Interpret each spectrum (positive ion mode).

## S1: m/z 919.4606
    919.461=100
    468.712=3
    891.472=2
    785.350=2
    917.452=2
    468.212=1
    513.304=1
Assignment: Ion formula probably C46H68N6NaO10S+. Another ion of the same compound would help confirm this. It comes off at 5.8 min.

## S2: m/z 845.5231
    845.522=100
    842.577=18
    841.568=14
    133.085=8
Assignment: Ion formula probably C42H78NaO15+. Another ion of the same compound would help confirm this. It comes off at 5.3 min.

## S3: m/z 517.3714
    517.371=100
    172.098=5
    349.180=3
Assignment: The ion is C26H54NaO8+. Another ion of the same compound would help confirm this. It comes off at 6.4 min.

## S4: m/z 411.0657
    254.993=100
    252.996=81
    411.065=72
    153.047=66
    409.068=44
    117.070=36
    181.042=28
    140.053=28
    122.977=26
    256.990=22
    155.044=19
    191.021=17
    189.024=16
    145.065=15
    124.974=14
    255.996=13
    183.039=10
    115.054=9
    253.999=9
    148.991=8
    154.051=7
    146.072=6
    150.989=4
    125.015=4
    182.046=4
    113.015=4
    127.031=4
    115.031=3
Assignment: Low-mass fragments fit 117.070 C9H9+, 115.054 C9H7+. It comes off at 6.1 min.

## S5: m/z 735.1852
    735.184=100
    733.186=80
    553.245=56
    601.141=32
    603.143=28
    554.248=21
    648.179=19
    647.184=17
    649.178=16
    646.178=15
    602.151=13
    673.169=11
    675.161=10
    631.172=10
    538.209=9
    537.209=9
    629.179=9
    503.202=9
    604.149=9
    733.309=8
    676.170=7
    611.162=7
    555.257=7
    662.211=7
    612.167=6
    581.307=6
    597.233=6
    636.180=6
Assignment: Neutral losses: C2H4O2 to 675.161, C5H8O4 to 603.143. It comes off at 7.5 min.

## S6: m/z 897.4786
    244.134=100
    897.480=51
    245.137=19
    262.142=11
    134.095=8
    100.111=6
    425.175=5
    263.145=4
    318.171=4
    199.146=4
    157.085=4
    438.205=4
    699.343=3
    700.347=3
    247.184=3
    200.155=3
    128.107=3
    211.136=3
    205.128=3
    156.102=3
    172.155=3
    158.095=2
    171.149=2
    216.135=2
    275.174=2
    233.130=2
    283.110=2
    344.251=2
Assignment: [M+H]+ of C46H68N6O10S; a weak lead is carriebowmide sulfone, CCCC1NC(=O)C(C)NC(=O)C(CC(C)C)N(C)C(=O)C(Cc2ccccc2)NC(=O)C(CCS(C)(=O)=O)NC(=O)C(Cc2ccccc2)N(C)C(=O)C(C(C)C)OC(=O)C1C or something close to it. Likely class: Peptidomimetics. It comes off at 5.8 min.
Chance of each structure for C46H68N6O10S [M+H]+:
- carriebowmide sulfone, CCCC1NC(=O)C(C)NC(=O)C(CC(C)C)N(C)C(=O)C(Cc2ccccc2)NC(=O)C(CCS(C)(=O)=O)NC(=O)C(Cc2ccccc2)N(C)C(=O)C(C(C)C)OC(=O)C1C: 0.35
- something else: 0.65
Annotated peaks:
- 897.480 C46H69N6O10S+ (precursor)
- 244.134 C15H18NO2+
- 100.111 C6H14N+

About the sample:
Sample origin: Cyanobacteria
Mass spectrometer: maXis
Project: Cyanobacteria Plate 32 33 34
